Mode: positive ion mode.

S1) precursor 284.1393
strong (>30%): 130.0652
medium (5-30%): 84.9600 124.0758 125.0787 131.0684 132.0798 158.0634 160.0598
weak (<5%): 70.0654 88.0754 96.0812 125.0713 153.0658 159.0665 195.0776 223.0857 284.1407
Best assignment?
Tentatively cyclo(L-Trp-L-Pro), O=C1NC(Cc2c[nH]c3ccccc23)C(=O)N2CCCC12 or a related isomer (C16H17N3O2, [M+H]+). Likely class: Carboxylic acids and derivatives. Estimated probability 0.57. RT 557 s.
Annotated peaks: 284.1407 C16H18N3O2+ precursor; 130.0652 C9H8N+; 125.0713 C6H9N2O+; 124.0758 C7H10NO+
Candidates for C16H17N3O2 [M+H]+, with the chance of each: cyclo(L-Trp-L-Pro), O=C1NC(Cc2c[nH]c3ccccc23)C(=O)N2CCCC12 (0.57); none of these (0.43)

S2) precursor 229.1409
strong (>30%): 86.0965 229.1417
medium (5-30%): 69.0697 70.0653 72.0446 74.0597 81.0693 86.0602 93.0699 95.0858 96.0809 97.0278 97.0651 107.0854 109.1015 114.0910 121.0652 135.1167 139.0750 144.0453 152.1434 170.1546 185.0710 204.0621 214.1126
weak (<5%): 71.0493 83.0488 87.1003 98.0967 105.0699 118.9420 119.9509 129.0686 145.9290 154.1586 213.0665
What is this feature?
Low-mass fragments fit 152.1434 C10H18N+, 98.0967 C6H12N+, 96.0809 C6H10N+, 86.0965 C5H12N+, 70.0653 C4H8N+. RT 658 s.

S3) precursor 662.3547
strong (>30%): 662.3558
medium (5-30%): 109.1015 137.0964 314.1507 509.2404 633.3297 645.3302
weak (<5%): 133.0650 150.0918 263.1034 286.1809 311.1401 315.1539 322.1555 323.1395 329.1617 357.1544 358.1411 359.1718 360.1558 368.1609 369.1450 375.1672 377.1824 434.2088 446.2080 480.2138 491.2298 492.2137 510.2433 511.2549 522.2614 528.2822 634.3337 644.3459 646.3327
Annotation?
C36H48N5O7+; most likely C36H47N5O7 as [M+H]+. No structure assigned. Estimated probability 0.78. RT 703 s.
Annotated peaks: 662.3558 C36H48N5O7+ precursor; 645.3302 C36H45N4O7+; 644.3459 C36H46N5O6+; 633.3297 C35H45N4O7+; 528.2822 C27H38N5O6+; 522.2614 C29H36N3O6+; 511.2549 C27H35N4O6+; 509.2404 C27H33N4O6+; 492.2137 C27H30N3O6+; 491.2298 C27H31N4O5+; 480.2138 C26H30N3O6+; 446.2080 C26H28N3O4+; 434.2088 C25H28N3O4+; 377.1824 C18H25N4O5+; 375.1672 C18H23N4O5+; 369.1450 C20H21N2O5+; 368.1609 C20H22N3O4+; 360.1558 C18H22N3O5+; 359.1718 C18H23N4O4+; 358.1411 C18H20N3O5+; 357.1544 C15H23N3O7+•; 329.1617 C17H21N4O3+; 323.1395 C19H19N2O3+; 322.1555 C19H20N3O2+; 314.1507 C17H20N3O3+; 311.1401 C18H19N2O3+; 286.1809 C18H24NO2+; 263.1034 C13H15N2O4+; 150.0918 C9H12NO+; 137.0964 C9H13O+; 133.0650 C9H9O+; 109.1015 C8H13+

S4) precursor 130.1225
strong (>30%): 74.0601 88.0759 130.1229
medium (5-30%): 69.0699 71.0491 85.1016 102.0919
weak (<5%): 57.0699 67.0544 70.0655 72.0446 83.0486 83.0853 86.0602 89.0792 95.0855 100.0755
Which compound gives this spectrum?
[M+H]+ of C7H15NO; best candidate, uncertain: Heptanamide, CCCCCCC(N)=O. Likely class: Fatty Acyls. Estimated probability 0.62. RT 728 s.
Annotated peaks: 130.1229 C7H16NO+ precursor; 102.0919 C5H12NO+; 88.0759 C4H10NO+; 85.1016 C6H13+; 74.0601 C3H8NO+; 71.0491 C4H7O+; 69.0699 C5H9+
Candidates for C7H15NO [M+H]+, with the chance of each: Heptanamide, CCCCCCC(N)=O (0.62); none of these (0.38)

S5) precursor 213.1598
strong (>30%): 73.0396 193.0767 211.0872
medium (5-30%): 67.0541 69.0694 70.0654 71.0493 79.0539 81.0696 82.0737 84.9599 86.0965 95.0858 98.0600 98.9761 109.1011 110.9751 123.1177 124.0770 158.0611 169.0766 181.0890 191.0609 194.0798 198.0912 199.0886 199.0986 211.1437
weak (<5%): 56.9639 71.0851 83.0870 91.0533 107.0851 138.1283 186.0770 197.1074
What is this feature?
Tentative composition C11H21N2O2+. Much of the strong signal is not assigned to this ion. RT 785 s.

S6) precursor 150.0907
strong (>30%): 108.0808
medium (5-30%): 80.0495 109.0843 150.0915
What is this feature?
[M+H]+ of C9H11NO; best candidate, uncertain: 5-acetyl-2,3-dihydro-1H-pyrrolizine, CC(=O)c1ccc2n1CCC2. Estimated probability 0.51. RT 858 s.
Annotated peaks: 150.0915 C9H12NO+ precursor; 108.0808 C7H10N+; 80.0495 C5H6N+
Candidates for C9H11NO [M+H]+, with the chance of each: 5-acetyl-2,3-dihydro-1H-pyrrolizine, CC(=O)c1ccc2n1CCC2 (0.51); none of these (0.49)

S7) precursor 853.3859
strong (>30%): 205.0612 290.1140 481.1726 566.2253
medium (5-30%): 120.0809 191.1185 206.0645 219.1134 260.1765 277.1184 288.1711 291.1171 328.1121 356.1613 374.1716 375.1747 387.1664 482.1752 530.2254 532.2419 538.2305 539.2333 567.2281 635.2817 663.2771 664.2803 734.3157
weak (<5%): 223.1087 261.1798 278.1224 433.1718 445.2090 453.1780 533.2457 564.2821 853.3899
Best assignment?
Tentatively efepristin, CCC1NC(=O)C(NC(=O)c2ncccc2O)C(C)OC(=O)C(c2ccccc2)NC(=O)C2CC(=O)CCN2C(=O)C(Cc2ccc(NC)cc2)N(C)C(=O)C2CCCN2C1=O or a related isomer (C44H52N8O10, [M+H]+). Likely class: Carboxylic acids and derivatives. Estimated probability 0.60. RT 935 s.
Annotated peaks: 853.3899 C44H53N8O10+ precursor; 734.3157 C36H44N7O10+; 663.2771 C33H39N6O9+; 566.2253 C28H32N5O8+; 538.2305 C27H32N5O7+; 532.2419 C25H34N5O8+; 530.2254 C25H32N5O8+; 328.1121 C25H14N+; 290.1140 C14H16N3O4+; 288.1711 C16H22N3O2+; 277.1184 C14H17N2O4+; 260.1765 C15H22N3O+; 219.1134 C12H15N2O2+; 205.0612 C10H9N2O3+; 191.1185 C11H15N2O+; 120.0809 C8H10N+
Candidates for C44H52N8O10 [M+H]+, with the chance of each: efepristin, CCC1NC(=O)C(NC(=O)c2ncccc2O)C(C)OC(=O)C(c2ccccc2)NC(=O)C2CC(=O)CCN2C(=O)C(Cc2ccc(NC)cc2)N(C)C(=O)C2CCCN2C1=O (0.60); CCC1NC(=O)C(NC(=O)c2ncccc2O)C(C)OC(=O)C(c2ccccc2)NC(=O)C2CC(=O)CCN2C(=O)C(Cc2cccc(NC)c2)N(C)C(=O)C2CCCN2C1=O (0.05); none of these (0.35)

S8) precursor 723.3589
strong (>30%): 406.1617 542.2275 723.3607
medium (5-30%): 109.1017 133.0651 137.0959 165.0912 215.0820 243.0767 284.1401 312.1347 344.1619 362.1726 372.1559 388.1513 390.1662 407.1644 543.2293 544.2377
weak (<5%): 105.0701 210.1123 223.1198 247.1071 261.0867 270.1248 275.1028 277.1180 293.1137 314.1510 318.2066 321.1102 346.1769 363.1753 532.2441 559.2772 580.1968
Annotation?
Low-mass fragments fit 109.1017 C8H13+, 105.0701 C8H9+. RT 938 s.

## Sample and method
Organism: Streptomyces
Instrument: maXis
Preparation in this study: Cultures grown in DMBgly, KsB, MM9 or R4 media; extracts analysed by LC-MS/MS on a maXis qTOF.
Strain: SW4
Medium: R4
Study: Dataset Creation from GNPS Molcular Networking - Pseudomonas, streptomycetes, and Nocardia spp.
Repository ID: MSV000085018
